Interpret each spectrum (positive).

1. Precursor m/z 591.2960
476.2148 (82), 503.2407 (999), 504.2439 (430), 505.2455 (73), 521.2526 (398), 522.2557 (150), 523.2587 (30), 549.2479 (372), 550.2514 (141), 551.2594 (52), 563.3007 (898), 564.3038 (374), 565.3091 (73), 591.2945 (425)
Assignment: Losses from the precursor: CO to 563.3007, C3H6 to 549.2479. Formula: undetermined. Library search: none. Eluted at 6.2 min.

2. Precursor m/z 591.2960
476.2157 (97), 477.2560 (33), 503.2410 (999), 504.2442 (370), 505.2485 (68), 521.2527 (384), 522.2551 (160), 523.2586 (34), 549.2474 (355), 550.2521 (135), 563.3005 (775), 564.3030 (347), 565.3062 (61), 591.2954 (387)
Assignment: Losses from the precursor: CO to 563.3005, C3H6 to 549.2474. Formula: undetermined. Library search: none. Eluted at 6.2 min.

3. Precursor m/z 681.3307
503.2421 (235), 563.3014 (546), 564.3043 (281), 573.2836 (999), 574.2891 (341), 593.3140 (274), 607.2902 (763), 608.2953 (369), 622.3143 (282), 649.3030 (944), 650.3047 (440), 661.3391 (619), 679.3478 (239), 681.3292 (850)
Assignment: Losses from the precursor: CH4O to 649.3030. Formula: undetermined. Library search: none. Eluted at 6.2 min.

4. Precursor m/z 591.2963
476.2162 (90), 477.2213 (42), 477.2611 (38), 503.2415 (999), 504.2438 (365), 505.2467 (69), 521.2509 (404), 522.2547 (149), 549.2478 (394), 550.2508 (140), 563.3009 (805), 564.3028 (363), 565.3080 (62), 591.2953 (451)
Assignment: Losses from the precursor: CO to 563.3009, C3H6 to 549.2478. Formula: undetermined. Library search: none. Eluted at 6.3 min.

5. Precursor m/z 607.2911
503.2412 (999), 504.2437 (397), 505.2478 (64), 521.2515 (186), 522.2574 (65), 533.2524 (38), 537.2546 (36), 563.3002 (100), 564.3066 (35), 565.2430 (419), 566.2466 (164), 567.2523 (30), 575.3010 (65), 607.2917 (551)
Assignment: Losses from the precursor: C3H6 to 565.2430, CO2 to 563.3002. Formula: undetermined. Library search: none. Eluted at 6.3 min.

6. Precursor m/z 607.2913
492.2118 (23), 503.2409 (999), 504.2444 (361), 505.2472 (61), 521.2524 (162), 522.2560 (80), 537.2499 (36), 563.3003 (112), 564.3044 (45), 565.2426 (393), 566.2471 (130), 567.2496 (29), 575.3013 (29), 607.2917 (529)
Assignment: Losses from the precursor: C3H6 to 565.2426, CO2 to 563.3003. Formula: undetermined. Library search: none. Eluted at 6.4 min.

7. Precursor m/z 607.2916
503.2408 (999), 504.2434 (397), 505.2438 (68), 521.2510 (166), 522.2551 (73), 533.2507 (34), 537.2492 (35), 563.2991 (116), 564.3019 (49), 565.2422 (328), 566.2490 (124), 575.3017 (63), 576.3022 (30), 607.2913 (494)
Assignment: Losses from the precursor: C3H6 to 565.2422, CO2 to 563.2991. Formula: undetermined. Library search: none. Eluted at 6.4 min.

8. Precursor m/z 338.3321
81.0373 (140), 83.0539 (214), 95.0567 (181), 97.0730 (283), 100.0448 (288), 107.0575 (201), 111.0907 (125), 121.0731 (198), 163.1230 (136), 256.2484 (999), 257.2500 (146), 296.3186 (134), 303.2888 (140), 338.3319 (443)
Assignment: Formula: undetermined. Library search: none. Eluted at 6.4 min.

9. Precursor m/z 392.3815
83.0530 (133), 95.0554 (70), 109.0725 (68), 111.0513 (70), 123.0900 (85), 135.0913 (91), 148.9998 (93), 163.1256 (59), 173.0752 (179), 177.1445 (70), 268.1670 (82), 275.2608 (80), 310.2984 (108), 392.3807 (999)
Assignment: Small ions: 135.0913 C8H11N2+. Formula: undetermined. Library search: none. Eluted at 6.4 min.

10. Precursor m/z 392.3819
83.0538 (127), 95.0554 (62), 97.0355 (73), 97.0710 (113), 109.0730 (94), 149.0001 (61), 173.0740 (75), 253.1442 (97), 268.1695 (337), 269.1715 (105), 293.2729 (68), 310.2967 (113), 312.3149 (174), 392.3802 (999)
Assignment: Formula: undetermined. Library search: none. Eluted at 6.5 min.

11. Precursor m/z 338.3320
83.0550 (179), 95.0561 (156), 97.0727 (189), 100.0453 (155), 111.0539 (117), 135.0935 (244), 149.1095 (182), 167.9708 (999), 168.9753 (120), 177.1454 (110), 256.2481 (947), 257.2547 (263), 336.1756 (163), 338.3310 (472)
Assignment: Formula: undetermined. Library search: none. Eluted at 6.5 min.

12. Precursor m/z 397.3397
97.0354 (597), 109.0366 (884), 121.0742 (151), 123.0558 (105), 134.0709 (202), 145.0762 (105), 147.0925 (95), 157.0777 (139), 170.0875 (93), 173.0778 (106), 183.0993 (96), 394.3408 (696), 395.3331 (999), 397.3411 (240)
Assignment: Small ions: 145.0762 C9H9N2+, 134.0709 C7H8N3+, 123.0558 C6H7N2O+. Formula: undetermined. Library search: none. Eluted at 6.8 min.

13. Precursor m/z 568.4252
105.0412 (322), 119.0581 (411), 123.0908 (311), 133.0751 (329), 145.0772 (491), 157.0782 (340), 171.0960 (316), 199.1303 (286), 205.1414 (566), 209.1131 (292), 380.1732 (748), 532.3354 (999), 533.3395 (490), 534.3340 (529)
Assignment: Formula: undetermined. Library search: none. Eluted at 6.8 min.

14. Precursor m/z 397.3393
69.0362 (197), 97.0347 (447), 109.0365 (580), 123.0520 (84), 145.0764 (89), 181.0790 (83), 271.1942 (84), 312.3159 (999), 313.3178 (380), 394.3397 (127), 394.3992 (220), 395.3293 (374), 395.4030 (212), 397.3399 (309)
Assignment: Small ions: 145.0764 C9H9N2+. Formula: undetermined. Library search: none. Eluted at 6.9 min.

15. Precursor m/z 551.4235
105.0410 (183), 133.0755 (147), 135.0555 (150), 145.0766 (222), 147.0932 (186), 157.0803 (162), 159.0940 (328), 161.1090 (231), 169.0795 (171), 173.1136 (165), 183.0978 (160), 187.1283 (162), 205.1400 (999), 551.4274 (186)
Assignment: Small ions: 145.0766 C9H9N2+, 133.0755 C8H9N2+. Formula: undetermined. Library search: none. Eluted at 6.9 min.

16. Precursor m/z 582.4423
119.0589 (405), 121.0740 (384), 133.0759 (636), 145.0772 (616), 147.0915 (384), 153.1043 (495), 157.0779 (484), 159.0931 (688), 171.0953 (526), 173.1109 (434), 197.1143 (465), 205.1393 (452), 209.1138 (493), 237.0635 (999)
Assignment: Small ions: 147.0915 C9H11N2+, 133.0759 C8H9N2+. Formula: undetermined. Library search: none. Eluted at 6.9 min.

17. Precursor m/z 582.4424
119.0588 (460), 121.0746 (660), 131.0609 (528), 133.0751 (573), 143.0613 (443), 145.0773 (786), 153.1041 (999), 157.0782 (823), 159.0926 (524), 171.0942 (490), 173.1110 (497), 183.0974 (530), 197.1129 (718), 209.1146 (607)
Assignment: Small ions: 131.0609 C8H7N2+. Formula: undetermined. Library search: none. Eluted at 6.9 min.

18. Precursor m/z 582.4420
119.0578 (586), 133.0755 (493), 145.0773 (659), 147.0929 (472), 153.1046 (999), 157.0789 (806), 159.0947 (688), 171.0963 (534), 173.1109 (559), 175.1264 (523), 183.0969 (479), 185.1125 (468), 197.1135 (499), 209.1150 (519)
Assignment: Small ions: 133.0755 C8H9N2+. Formula: undetermined. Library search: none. Eluted at 7.0 min.

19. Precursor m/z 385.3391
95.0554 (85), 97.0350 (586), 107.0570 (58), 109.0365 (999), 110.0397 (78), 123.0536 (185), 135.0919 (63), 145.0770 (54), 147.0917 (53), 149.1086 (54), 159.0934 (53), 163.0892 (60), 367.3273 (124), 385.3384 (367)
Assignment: Losses from the precursor: H2O to 367.3273. Small ions: 147.0917 C9H11N2+, 135.0919 C8H11N2+. Formula: undetermined. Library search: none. Eluted at 7.0 min.

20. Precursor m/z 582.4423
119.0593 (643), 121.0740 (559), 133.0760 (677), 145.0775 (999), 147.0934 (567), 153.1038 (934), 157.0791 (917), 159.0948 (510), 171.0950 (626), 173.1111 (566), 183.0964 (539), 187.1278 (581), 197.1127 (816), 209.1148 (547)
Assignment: Small ions: 133.0760 C8H9N2+. Formula: undetermined. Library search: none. Eluted at 7.0 min.

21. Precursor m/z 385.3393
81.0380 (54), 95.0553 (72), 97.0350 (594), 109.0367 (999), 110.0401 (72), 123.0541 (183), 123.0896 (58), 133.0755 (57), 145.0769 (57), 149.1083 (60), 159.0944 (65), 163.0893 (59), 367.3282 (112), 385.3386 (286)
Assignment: Losses from the precursor: H2O to 367.3282. Small ions: 133.0755 C8H9N2+. Formula: undetermined. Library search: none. Eluted at 7.0 min.

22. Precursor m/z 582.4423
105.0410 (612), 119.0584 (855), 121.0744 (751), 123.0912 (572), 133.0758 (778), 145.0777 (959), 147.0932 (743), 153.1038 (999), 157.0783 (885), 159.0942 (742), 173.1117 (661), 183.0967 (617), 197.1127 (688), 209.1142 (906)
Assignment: Small ions: 133.0758 C8H9N2+, 123.0912 C7H11N2+. Formula: undetermined. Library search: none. Eluted at 7.0 min.

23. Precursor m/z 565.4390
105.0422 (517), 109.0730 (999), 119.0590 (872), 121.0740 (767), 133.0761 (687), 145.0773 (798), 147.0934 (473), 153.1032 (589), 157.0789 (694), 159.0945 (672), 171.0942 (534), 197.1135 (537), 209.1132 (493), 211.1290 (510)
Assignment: Small ions: 133.0761 C8H9N2+. Formula: undetermined. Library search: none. Eluted at 7.1 min.

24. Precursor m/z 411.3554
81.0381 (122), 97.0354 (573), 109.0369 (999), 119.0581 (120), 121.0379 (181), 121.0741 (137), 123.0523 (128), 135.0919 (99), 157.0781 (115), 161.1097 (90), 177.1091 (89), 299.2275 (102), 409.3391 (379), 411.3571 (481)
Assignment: Small ions: 135.0919 C8H11N2+. Formula: undetermined. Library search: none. Eluted at 7.1 min.

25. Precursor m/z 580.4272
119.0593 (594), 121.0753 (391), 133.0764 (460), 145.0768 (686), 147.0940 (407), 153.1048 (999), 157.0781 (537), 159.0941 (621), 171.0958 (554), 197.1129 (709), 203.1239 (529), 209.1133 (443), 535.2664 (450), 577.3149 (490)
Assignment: Small ions: 133.0764 C8H9N2+. Formula: undetermined. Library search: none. Eluted at 7.1 min.

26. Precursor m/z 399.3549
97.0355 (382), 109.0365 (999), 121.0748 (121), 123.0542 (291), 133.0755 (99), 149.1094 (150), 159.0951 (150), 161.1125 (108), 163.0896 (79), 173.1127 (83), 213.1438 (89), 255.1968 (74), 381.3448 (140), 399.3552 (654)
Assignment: Losses from the precursor: H2O to 381.3448. Small ions: 133.0755 C8H9N2+. Formula: undetermined. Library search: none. Eluted at 7.2 min.

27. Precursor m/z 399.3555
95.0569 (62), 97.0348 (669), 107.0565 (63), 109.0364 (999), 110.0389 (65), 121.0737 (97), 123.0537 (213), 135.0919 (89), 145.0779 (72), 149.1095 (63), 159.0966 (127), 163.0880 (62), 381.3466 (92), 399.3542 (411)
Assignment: Small ions: 135.0919 C8H11N2+. Formula: undetermined. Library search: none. Eluted at 7.3 min.

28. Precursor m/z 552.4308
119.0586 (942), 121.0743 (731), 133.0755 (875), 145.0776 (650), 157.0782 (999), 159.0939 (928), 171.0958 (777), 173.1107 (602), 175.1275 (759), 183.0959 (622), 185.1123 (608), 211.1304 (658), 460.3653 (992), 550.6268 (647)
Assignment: Small ions: 133.0755 C8H9N2+. Formula: undetermined. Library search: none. Eluted at 7.4 min.

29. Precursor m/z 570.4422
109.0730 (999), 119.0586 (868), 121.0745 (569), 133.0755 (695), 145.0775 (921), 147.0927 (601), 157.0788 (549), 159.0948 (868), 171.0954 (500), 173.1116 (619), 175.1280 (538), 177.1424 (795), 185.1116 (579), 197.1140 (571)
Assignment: Small ions: 133.0755 C8H9N2+. Formula: undetermined. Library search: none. Eluted at 7.4 min.

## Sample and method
Source: Moorena bouillonii
Mass spectrometer: impact HD
Run details: setting: Guam; extract: dichloromethane-methanol (2:1); shrimp association: shrimp; material: cyanobacterial biomass; latitude and longitude as deposited: 13.45 N, 144.66 E
Data set: Moorena bouillonii extracts
MassIVE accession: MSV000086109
